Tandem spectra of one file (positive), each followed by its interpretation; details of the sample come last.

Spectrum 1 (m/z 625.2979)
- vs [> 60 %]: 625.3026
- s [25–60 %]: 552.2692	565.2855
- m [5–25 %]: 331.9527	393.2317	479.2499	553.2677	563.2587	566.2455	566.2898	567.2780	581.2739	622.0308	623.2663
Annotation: Tentative composition C36H41N4O6+. This scan alone may not settle the call. Observed at 474 s.

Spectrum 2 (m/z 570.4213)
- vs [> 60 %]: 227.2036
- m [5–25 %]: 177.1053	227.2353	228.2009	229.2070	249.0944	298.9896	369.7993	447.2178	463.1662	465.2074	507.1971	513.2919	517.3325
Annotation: Tentative composition C28H60NO10+. Some main peaks are unassigned, so the spectrum may be mixed. Observed at 422 s.

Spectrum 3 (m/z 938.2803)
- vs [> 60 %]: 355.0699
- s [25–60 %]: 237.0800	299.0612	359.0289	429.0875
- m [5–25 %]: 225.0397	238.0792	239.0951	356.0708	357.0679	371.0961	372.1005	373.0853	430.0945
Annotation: Likely siloxane background ion. Observed at 690 s.

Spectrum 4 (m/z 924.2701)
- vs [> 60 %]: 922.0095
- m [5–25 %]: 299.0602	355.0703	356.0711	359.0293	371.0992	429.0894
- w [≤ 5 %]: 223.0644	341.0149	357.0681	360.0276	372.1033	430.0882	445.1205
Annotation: Likely siloxane background ion. Observed at 547 s.

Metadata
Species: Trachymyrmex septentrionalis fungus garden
Mass spectrometer: maXis
Study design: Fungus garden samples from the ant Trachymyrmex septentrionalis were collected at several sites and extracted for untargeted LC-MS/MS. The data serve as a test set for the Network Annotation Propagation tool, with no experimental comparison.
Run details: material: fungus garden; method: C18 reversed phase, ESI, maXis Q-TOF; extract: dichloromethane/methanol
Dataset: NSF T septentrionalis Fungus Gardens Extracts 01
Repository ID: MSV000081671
